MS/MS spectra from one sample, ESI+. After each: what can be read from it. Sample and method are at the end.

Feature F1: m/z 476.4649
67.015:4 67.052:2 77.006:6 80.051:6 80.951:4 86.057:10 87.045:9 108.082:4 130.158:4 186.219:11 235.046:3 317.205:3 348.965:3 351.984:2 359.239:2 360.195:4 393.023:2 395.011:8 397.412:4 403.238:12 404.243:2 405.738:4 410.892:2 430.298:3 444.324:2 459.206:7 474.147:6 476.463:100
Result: Not annotated. Observed at 16.4 min.

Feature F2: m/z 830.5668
59.048:7[C3H7O+] 81.069:14 86.097:35[C5H12N+] 89.060:20 125.001:10 146.982:80[C2H5NaO4P+] 184.076:7[C12H10NO+] 208.002:10 354.121:7 441.245:12 488.195:8 490.278:8 552.504:7 599.499:11 625.522:19 645.487:9 647.499:92 650.779:10 684.917:11 712.934:10 725.187:8 757.551:10 771.495:100[C43H73NaO8P+ (loss of C3H9N)] 772.496:14 784.458:8 818.519:13 822.531:8 830.563:93[C46H82NNaO8P+ (precursor)]
Result: Ion formula probably C46H82NNaO8P+. Observed at 15.9 min.

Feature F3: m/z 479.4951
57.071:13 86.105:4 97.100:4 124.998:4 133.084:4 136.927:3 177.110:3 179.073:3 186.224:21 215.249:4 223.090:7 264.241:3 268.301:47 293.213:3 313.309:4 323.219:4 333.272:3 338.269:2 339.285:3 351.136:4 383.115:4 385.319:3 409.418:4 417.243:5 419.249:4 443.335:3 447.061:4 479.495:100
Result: Unknown. Observed at 16.0 min.

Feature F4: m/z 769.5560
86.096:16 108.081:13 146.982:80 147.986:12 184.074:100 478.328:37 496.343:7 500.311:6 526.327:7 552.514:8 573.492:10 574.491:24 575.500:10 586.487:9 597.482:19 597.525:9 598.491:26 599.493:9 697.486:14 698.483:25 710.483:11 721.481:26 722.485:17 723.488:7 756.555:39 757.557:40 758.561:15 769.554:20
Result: Losses from the precursor: C3H9N to 710.483. Observed at 17.0 min.

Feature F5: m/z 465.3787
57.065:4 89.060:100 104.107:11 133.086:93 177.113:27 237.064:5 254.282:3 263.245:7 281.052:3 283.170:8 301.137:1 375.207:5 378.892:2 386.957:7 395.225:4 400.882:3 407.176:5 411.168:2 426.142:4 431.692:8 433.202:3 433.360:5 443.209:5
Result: Ion formula probably C25H53O7+. A better scan would help confirm this. Observed at 17.8 min.

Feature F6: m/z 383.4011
57.070:6[C4H9+] 69.070:1[C5H9+] 71.086:7[C5H11+] 81.068:1[C6H9+] 85.097:1 97.099:1 124.998:1 158.193:3 161.004:1 172.207:15[C11H26N+] 186.222:13[C12H28N+ (loss of C12H23NO)] 247.069:1 304.212:1 328.287:1 335.045:1 338.338:4 351.216:2 364.854:1 383.399:100[C24H51N2O+ (precursor)]
Result: Ion formula probably C24H51N2O+. Observed at 17.5 min.
Chance of each structure for C24H50N2O [M+H]+: 1-dodecyl-3-undecylurea, CCCCCCCCCCCCNC(=O)NCCCCCCCCCCC 43%; other 57%

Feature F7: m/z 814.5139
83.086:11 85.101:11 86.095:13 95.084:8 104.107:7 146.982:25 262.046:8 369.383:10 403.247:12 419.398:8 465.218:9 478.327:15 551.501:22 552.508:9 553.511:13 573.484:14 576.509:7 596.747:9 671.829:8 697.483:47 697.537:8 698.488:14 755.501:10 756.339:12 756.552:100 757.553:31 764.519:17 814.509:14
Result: No annotation. Observed at 18.0 min.

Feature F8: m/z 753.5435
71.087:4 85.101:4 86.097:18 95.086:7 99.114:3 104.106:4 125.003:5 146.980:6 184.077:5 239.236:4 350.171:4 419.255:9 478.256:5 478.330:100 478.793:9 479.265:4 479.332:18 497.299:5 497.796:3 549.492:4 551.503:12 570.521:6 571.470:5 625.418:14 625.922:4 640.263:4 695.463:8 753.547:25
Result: Not annotated. Observed at 17.4 min.

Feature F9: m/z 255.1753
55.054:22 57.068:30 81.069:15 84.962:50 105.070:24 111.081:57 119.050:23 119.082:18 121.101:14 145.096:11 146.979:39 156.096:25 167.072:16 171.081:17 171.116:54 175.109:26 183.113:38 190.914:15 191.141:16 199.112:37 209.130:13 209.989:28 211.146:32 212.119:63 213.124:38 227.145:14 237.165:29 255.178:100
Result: Losses from the precursor: H2O to 237.165, C2H4 to 227.145, C4H8 to 199.112. Formula candidates: C18H23O+ (52% of fragment height). Under C18H23O+: peaks explained: 237.165 C18H21+, 227.145 C16H19O+, 211.146 C16H19+, 199.112 C14H15O+, 171.116 C13H15+, 171.081 C12H11O+, 121.101 C9H13+, 119.050 C8H7O+, 111.081 C7H11O+, 105.070 C8H9+, 81.069 C6H9+, 55.054 C4H7+. Observed at 16.6 min.

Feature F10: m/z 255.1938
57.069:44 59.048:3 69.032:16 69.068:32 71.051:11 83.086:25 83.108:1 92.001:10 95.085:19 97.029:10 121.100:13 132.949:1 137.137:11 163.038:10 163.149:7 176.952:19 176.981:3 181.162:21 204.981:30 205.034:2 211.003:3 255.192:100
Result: Unknown. Observed at 15.8 min.

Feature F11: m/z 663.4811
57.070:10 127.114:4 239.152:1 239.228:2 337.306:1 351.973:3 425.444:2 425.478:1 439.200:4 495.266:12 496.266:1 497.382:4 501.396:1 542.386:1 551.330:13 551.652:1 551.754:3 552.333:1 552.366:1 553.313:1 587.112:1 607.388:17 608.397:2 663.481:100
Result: Ion formula probably C37H68NaO8+. Another ion of the same compound would help confirm this. Observed at 16.8 min.

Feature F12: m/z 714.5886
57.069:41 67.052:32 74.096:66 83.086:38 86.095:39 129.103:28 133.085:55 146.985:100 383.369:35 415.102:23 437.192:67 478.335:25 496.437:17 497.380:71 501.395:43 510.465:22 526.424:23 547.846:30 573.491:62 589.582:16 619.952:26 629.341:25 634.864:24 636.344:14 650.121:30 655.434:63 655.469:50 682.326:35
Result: No confident match or formula. Observed at 15.8 min.

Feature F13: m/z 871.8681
104.106:3 115.077:1 146.986:2 197.096:2 387.320:1 419.402:10[C27H51N2O+] 425.448:4[C27H57N2O+] 447.032:2 447.430:100 447.504:1 448.427:3 453.478:2 475.461:12 476.465:3 541.303:3 552.504:2 573.484:2 574.641:1 616.272:1 697.481:3 721.485:1 728.535:1 745.478:1 756.545:2 757.553:2 780.562:2 804.553:14 806.516:1
Result: [2M+Na]+ of C27H56N2O; a weak lead is 1-dodecyl-3-tetradecylurea, CCCCCCCCCCCCCCNC(=O)NCCCCCCCCCCCC or something close to it. Another ion of the same compound would help confirm this. Observed at 16.3 min.

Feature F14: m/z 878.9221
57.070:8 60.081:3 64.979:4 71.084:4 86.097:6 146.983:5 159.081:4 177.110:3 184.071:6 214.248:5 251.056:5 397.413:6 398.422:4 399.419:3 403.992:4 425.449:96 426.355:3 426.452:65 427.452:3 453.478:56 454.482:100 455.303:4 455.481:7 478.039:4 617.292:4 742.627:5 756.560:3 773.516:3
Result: No annotation. Observed at 16.3 min.

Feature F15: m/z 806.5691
60.081:3 71.072:1 86.097:6[C5H12N+] 87.099:2 123.116:2 124.996:1 146.983:6[C4H4O4P+] 184.074:100 185.075:2 313.273:2 450.294:1 462.274:1 463.215:2 490.325:2 597.492:2 601.521:1 621.502:1 623.497:11 722.271:1 746.472:2 747.491:11[C43H72O8P+ (loss of C3H9N)] 752.323:3 772.485:1 806.569:22[C46H81NO8P+ (precursor)]
Result: Likely formula C46H80NO8P ([M+H]+, ion C46H81NO8P+). Observed at 16.1 min.

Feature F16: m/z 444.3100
57.070:24[C4H9+] 69.069:16[C5H9+] 80.049:9 81.069:8[C6H9+] 83.086:15[C6H11+] 86.097:19 95.085:7[C7H11+] 101.096:45[C6H13O+] 123.120:5 129.036:8 130.118:8 143.014:13 145.067:5 147.118:7[C11H15+] 157.081:6 167.180:6[C12H23+] 199.073:100 276.929:9 278.924:5 299.165:40 337.995:5 365.992:5 399.253:27[C18H40O7P+ (loss of C2H7N)] 409.171:11 412.359:6 413.124:7 426.387:9 427.177:8
Result: Likely formula C20H43O7P ([M+NH4]+, ion C20H47NO7P+). Observed at 16.1 min.

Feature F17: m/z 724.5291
59.048:8[C3H7O+] 67.053:8[C5H7+] 79.055:8[C6H7+] 81.071:14[C6H9+] 83.087:8[C6H11+] 86.097:23[C5H12N+] 91.053:6[C7H7+] 105.068:9 107.083:7 111.118:6[C8H15+] 117.067:6 123.116:14[C9H15+] 129.072:8 145.101:9[C11H13+] 146.983:18[C4H4O4P+] 175.111:7[C12H15O+] 203.179:8[C15H23+] 269.225:6[C20H29+] 279.269:17[C19H35O+] 285.216:8 288.926:6 361.275:100[C23H37O3+] 364.262:24 431.165:6 456.746:9 478.333:8[C24H49NO6P+] 542.491:6[C36H64NO2+ (loss of C5H11O5P)] 588.970:8
Result: Likely formula C41H74NO7P ([M+H]+, ion C41H75NO7P+). Observed at 16.2 min.

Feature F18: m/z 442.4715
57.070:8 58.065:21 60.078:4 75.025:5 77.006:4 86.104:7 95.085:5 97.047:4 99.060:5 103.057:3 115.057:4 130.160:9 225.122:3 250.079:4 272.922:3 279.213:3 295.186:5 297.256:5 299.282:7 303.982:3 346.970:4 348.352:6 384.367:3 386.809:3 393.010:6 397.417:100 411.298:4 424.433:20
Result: Not annotated. Observed at 16.6 min.

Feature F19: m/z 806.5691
86.097:10[C5H12N+] 124.999:2 146.983:10[C4H4O4P+] 184.074:100 239.239:1 425.447:2 478.322:1 496.332:1 550.330:2 597.869:1 621.503:1 622.484:4 623.495:5 747.494:11[C43H72O8P+ (loss of C3H9N)] 748.504:1 749.002:1 806.568:18[C46H81NO8P+ (precursor)]
Result: Likely formula C46H80NO8P ([M+H]+, ion C46H81NO8P+). Observed at 16.7 min.

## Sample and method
Mass spectrometer: 6545 Q-TOF LC/MS
Run type: blank
Study: Untargeted metabolomics of mice BALF (treatment of ARDS with EVs) (POS mode 1E4 1E3)
